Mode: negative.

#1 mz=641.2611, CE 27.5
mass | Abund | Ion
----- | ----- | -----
59.0137 | 0.10 | C2H3O2-
80.0505 | 0.07 | C5H6N-
122.0612 | 0.39 | C7H8NO-
134.0612 | 0.13 | C8H8NO-
152.0716 | 0.47 | C8H10NO2-
213.1030 | 0.33 | C13H13N2O-
239.1187 | 0.17 | C15H15N2O-
241.1344 | 0.20 | C15H17N2O-
245.1297 | 0.10 | C14H17N2O2-
285.1242 | 0.67 | C16H17N2O3-
293.1300 | 0.09 | C18H17N2O2-
295.1084 | 0.07 | 
323.1037 | 0.12 | C18H15N2O4-
355.1289 | 0.07 | 
358.1558 | 0.22 | C22H20N3O2-
400.1663 | 0.17 | C24H22N3O3-
523.2345 | 0.12 | 
565.2447 | 0.82 | 
566.2482 | 0.14 | 
609.2344 | 1.00 | 
610.2382 | 0.19 | 
641.2607 | 0.28 | precursor
The ion is C35H37N4O8-. Class: Tetrapyrroles and derivatives. Estimated probability 1.00.

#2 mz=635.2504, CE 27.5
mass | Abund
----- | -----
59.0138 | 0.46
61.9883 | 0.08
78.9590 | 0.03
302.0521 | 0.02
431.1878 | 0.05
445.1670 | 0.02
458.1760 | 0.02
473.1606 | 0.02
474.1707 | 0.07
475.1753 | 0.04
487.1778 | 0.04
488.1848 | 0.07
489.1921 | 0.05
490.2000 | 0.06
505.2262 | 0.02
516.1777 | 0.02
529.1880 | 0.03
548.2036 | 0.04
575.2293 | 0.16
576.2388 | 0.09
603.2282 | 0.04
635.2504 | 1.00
Mass differences fit C2H4O2 to 575.2293. Low-mass fragments fit 59.0138 C2H3O2-.

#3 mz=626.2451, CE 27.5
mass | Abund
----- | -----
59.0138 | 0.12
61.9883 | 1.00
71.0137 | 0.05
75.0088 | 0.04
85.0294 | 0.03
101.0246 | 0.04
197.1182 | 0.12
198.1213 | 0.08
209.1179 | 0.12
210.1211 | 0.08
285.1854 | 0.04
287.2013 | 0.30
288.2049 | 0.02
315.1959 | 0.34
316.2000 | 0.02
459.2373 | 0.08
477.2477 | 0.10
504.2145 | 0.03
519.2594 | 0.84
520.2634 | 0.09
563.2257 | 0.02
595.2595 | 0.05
Low-mass fragments fit 71.0137 C3H3O2-, 59.0138 C2H3O2-.

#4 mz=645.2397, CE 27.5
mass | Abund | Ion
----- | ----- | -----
59.0138 | 0.12 | C2H3O2-
61.9882 | 0.07 | 
65.0396 | 0.56 | C5H5-
69.0345 | 0.13 | C4H5O-
71.0138 | 0.17 | C3H3O2-
93.0346 | 0.10 | C6H5O-
101.0243 | 0.10 | C4H5O3-
105.0192 | 0.13 | C3H5O4-
119.0501 | 0.08 | C8H7O-
121.0658 | 0.32 | C8H9O-
139.0401 | 0.80 | C7H7O3-
165.0556 | 0.40 | C9H9O3-
183.0661 | 0.32 | C9H11O4-
185.1181 | 0.35 | C10H17O3-
199.1333 | 0.08 | 
209.0453 | 0.37 | C10H9O5-
345.1194 | 0.14 | C15H21O9-
349.1866 | 0.11 | C16H29O8-
513.2335 | 0.35 | 
557.2233 | 1.00 | 
558.2249 | 0.13 | 
645.2391 | 0.83 | precursor
Tentative composition C29H41O16-. Estimated probability 0.87.

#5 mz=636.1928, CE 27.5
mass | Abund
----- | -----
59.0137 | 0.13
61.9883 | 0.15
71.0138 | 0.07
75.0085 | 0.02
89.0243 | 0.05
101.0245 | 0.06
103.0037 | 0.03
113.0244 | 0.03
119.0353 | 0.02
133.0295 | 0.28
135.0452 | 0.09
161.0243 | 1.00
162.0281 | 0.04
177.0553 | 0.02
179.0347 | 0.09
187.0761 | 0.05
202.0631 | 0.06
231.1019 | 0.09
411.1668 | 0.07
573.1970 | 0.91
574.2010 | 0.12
Low-mass fragments fit 101.0245 C4H5O3-, 71.0138 C3H3O2-, 59.0137 C2H3O2-.

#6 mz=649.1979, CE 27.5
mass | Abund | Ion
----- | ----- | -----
59.0138 | 0.13 | C2H3O2-
65.0396 | 0.53 | C5H5-
69.0345 | 0.04 | C4H5O-
71.0138 | 0.11 | C3H3O2-
85.0295 | 0.05 | C4H5O2-
89.0244 | 0.10 | C3H5O3-
93.0347 | 0.05 | C6H5O-
95.0503 | 0.05 | C6H7O-
96.9600 | 0.52 | 
101.0240 | 0.08 | C4H5O3-
119.0498 | 0.09 | C8H7O-
121.0659 | 0.27 | C8H9O-
139.0400 | 0.67 | C7H7O3-
153.0554 | 0.04 | C8H9O3-
163.0398 | 0.06 | C9H7O3-
165.0555 | 0.28 | C9H9O3-
183.0661 | 0.89 | C9H11O4-
191.0560 | 0.05 | C7H11O6-
209.0455 | 0.06 | C10H9O5-
345.1191 | 0.15 | C15H21O9-
389.1086 | 1.00 | C16H21O11-
390.1125 | 0.08 | 
Tentative composition C27H37O18-. Estimated probability 0.57.

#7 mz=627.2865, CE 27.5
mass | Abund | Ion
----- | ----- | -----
59.0137 | 1.00 | C2H3O2-
71.0138 | 0.49 | C3H3O2-
73.0293 | 0.11 | C3H5O2-
85.0294 | 0.10 | C4H5O2-
87.0086 | 0.09 | C3H3O3-
89.0244 | 0.71 | C3H5O3-
99.0088 | 0.11 | C4H3O3-
101.0243 | 0.34 | C4H5O3-
108.0216 | 0.13 | C6H4O2-•
111.0087 | 0.18 | C5H3O3-
113.0244 | 0.26 | C5H5O3-
119.0348 | 0.28 | C4H7O4-
129.0193 | 0.08 | C5H5O4-
131.0351 | 0.07 | C5H7O4-
141.0192 | 0.11 | C6H5O4-
143.0349 | 0.07 | C6H7O4-
153.0557 | 0.13 | C8H9O3-
159.0297 | 0.37 | C6H7O5-
161.0452 | 0.12 | C6H9O5-
165.0191 | 0.08 | C8H5O4-
179.0559 | 0.48 | C6H11O6-
567.2649 | 0.34 | 
Likely formula C25H44O14 ([M+CH3COO]-, ion C27H47O16-). Estimated probability 0.74.

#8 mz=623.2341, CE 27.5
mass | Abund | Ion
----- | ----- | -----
59.0138 | 1.00 | C2H3O2-
60.9930 | 0.13 | CHO3-
61.9882 | 0.03 | 
71.0137 | 0.03 | 
83.0138 | 0.19 | C4H3O2-
88.9880 | 0.73 | C2HO4-
89.0244 | 0.06 | C3H5O3-
121.0294 | 0.07 | C7H5O2-
133.0296 | 0.06 | C8H5O2-
135.0450 | 0.05 | C8H7O2-
151.0400 | 0.07 | C8H7O3-
161.0244 | 0.17 | C9H5O3-
162.0282 | 0.02 | 
166.0633 | 0.10 | C9H10O3-•
179.0350 | 0.03 | 
198.0535 | 0.06 | 
375.2742 | 0.04 | 
386.1367 | 0.12 | C21H22O7-•
401.1600 | 0.72 | 
402.1634 | 0.06 | 
Likely formula C28H36O12 ([M+CH3COO]-, ion C30H39O14-). Estimated probability 0.74.

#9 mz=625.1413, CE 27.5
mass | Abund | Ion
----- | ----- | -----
59.0137 | 0.10 | C2H3O2-
65.0396 | 0.24 | C5H5-
71.0138 | 0.23 | C3H3O2-
93.0346 | 0.24 | C6H5O-
115.0036 | 0.16 | C4H3O4-
121.0658 | 0.12 | C8H9O-
137.0244 | 0.58 | C7H5O3-
138.0279 | 0.10 | 
139.0400 | 0.65 | C7H7O3-
145.0296 | 0.11 | C9H5O2-
161.0245 | 0.14 | C9H5O3-
165.0557 | 0.15 | C9H9O3-
179.0348 | 0.21 | C9H7O4-
183.0662 | 0.23 | C9H11O4-
209.0453 | 0.28 | C10H9O5-
239.0563 | 0.16 | C11H11O6-
439.1606 | 0.11 | 
440.1636 | 0.20 | 
441.1669 | 0.23 | 
465.1396 | 0.13 | 
509.1294 | 1.00 | 
510.1331 | 0.10 | 
Likely formula C27H30O17 ([M-H]-, ion C27H29O17-). Estimated probability 0.99.

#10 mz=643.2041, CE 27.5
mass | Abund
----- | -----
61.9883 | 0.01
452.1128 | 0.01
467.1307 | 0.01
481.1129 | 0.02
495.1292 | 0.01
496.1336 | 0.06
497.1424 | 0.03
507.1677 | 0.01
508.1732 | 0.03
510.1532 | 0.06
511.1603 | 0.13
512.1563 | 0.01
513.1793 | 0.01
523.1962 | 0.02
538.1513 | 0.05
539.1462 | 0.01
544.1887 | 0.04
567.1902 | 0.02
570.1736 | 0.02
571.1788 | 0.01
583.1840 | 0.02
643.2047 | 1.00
Mass differences fit C2H4O2 to 583.1840.

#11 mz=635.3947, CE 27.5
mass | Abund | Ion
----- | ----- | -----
117.0346 | 0.13 | C8H5O-
119.0502 | 0.23 | C8H7O-
121.0295 | 0.52 | C7H5O2-
145.0294 | 0.58 | C9H5O2-
146.0327 | 0.02 | 
163.0403 | 0.03 | 
277.2162 | 0.02 | 
453.3363 | 0.04 | 
471.3477 | 0.02 | 
497.3268 | 0.19 | C31H45O5-
498.3299 | 0.02 | 
617.3840 | 1.00 | 
618.3870 | 0.20 | 
635.3948 | 0.17 | precursor
Likely formula C39H56O7 ([M-H]-, ion C39H55O7-). Class: Prenol lipids. Estimated probability 0.98.

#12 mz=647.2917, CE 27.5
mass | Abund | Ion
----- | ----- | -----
59.0138 | 0.87 | C2H3O2-
61.9883 | 1.00 | 
68.9957 | 0.21 | 
71.0138 | 0.52 | C3H3O2-
73.0293 | 0.12 | C3H5O2-
83.0138 | 0.09 | C4H3O2-
85.0294 | 0.24 | C4H5O2-
89.0244 | 0.33 | C3H5O3-
95.0137 | 0.05 | C5H3O2-
99.0088 | 0.05 | C4H3O3-
101.0244 | 0.27 | C4H5O3-
112.9856 | 0.25 | 
113.0244 | 0.35 | C5H5O3-
119.0348 | 0.15 | C4H7O4-
143.0350 | 0.06 | C6H7O4-
161.0453 | 0.10 | C6H9O5-
179.0560 | 0.06 | C6H11O6-
543.2805 | 0.69 | C27H43O11-
544.2829 | 0.11 | 
561.2910 | 0.50 | 
562.2957 | 0.08 | 
603.3028 | 0.10 | C29H47O13- (CO2 lost)
The ion is C30H47O15-. Estimated probability 0.95.

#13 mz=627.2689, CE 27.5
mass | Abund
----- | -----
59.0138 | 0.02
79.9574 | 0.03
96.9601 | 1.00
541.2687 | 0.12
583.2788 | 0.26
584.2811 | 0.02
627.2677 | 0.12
Mass differences fit CO2 to 583.2788, C3H2O3 to 541.2687.

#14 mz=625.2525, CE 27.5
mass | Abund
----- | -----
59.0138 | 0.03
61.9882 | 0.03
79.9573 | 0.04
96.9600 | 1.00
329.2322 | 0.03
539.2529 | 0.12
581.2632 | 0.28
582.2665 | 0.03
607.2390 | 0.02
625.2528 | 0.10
Mass differences fit CO2 to 581.2632, C3H2O3 to 539.2529.

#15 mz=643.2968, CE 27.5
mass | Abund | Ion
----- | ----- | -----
59.0138 | 0.12 | C2H3O2-
61.9883 | 0.08 | 
65.0396 | 0.56 | C5H5-
69.0345 | 0.10 | C4H5O-
71.0138 | 0.14 | C3H3O2-
93.0346 | 0.09 | C6H5O-
101.0244 | 0.11 | C4H5O3-
113.0245 | 0.08 | C5H5O3-
119.0500 | 0.07 | C8H7O-
121.0658 | 0.31 | C8H9O-
139.0400 | 1.00 | C7H7O3-
165.0556 | 0.36 | C9H9O3-
183.0662 | 0.31 | C9H11O4-
197.1181 | 0.12 | C11H17O3-
209.0453 | 0.60 | C10H9O5-
209.1184 | 0.09 | C12H17O3-
271.1912 | 0.51 | C15H27O4-
295.1912 | 0.11 | C17H27O4-
345.1187 | 0.08 | 
599.3064 | 0.30 | 
600.3115 | 0.07 | 
643.2958 | 0.93 | precursor
Tentative composition C31H47O14-. Estimated probability 0.86.

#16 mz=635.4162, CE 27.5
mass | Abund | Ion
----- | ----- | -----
59.0138 | 0.04 | C2H3O2-
71.0138 | 0.07 | C3H3O2-
78.9589 | 0.02 | 
89.0243 | 0.08 | C3H5O3-
101.0244 | 0.04 | C4H5O3-
119.0348 | 0.02 | 
152.9956 | 0.02 | 
179.0559 | 0.06 | C6H11O6-
455.3526 | 1.00 | C30H47O3-
456.3560 | 0.14 | 
Tentative composition C36H59O9-. Estimated probability 0.83.

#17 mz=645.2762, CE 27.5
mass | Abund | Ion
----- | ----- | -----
59.0138 | 0.35 | C2H3O2-
71.0138 | 0.37 | C3H3O2-
73.0294 | 0.10 | C3H5O2-
83.0138 | 0.06 | C4H3O2-
85.0295 | 0.17 | C4H5O2-
89.0244 | 0.19 | C3H5O3-
95.0136 | 0.04 | 
99.0087 | 0.04 | 
101.0244 | 0.30 | C4H5O3-
108.0217 | 0.14 | C6H4O2-•
113.0245 | 0.14 | C5H5O3-
119.0350 | 0.10 | C4H7O4-
135.0453 | 0.14 | C8H7O2-
143.0352 | 0.04 | C6H7O4-
161.0455 | 0.04 | 
179.0560 | 0.05 | C6H11O6-
315.1083 | 0.31 | C14H19O8-
329.1604 | 0.34 | C16H25O7-
347.1707 | 1.00 | 
348.1741 | 0.08 | 
389.1813 | 0.19 | 
645.2762 | 0.17 | precursor
Tentative composition C30H45O15-. Estimated probability 0.81.

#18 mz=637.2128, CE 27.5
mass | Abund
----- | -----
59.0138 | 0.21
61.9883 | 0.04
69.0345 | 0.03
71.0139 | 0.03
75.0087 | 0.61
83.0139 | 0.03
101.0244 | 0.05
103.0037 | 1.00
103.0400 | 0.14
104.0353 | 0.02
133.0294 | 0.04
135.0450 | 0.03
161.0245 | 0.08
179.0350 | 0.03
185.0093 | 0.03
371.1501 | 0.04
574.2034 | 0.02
Low-mass fragments fit 103.0400 C4H7O3-, 103.0037 C3H3O4-, 75.0087 C2H3O3-, 59.0138 C2H3O2-.

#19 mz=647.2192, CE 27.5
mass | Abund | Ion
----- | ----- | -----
85.0294 | 0.05 | C4H5O2-
93.0345 | 0.02 | 
191.0561 | 1.00 | C7H11O6-
192.0595 | 0.04 | 
293.1249 | 0.03 | 
353.0872 | 0.17 | 
Likely formula C28H40O17 ([M-H]-, ion C28H39O17-). Estimated probability 0.76.

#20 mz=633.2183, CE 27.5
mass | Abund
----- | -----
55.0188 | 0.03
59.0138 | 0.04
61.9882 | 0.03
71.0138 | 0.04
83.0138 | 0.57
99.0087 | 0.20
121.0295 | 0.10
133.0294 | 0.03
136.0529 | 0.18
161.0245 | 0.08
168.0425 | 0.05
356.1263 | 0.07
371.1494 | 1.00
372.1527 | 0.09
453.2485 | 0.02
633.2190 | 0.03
Tentative composition C31H37O14-.

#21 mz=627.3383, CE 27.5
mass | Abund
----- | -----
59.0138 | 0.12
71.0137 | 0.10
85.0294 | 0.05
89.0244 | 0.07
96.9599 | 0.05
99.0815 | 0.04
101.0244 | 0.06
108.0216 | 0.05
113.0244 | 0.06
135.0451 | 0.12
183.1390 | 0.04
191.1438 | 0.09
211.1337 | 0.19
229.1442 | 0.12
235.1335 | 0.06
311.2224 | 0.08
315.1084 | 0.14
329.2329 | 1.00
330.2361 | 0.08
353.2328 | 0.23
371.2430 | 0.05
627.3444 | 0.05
Low-mass fragments fit 113.0244 C5H5O3-, 101.0244 C4H5O3-, 89.0244 C3H5O3-, 71.0137 C3H3O2-, 59.0138 C2H3O2-.

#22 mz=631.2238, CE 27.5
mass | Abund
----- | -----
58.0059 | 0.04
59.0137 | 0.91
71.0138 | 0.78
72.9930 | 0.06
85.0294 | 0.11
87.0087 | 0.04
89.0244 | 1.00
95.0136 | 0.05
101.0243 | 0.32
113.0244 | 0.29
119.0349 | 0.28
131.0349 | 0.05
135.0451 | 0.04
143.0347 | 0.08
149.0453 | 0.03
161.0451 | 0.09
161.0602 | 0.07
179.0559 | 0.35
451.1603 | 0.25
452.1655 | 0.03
Mass differences fit C6H12O6 to 451.1603. Low-mass fragments fit 113.0244 C5H5O3-, 101.0243 C4H5O3-, 89.0244 C3H5O3-, 85.0294 C4H5O2-, 72.9930 C2HO3-, 71.0138 C3H3O2-, 59.0137 C2H3O2-. Possible markers: 113.0244 (hexuronic acid or hexose fragment), 89.0244 (lactate).

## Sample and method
Source given for the study: Forsythia viridissima
Instrument: Q Exactive
Project: Reference metabolome of Forsythia viridissima, several tissues, redundant spectra removed
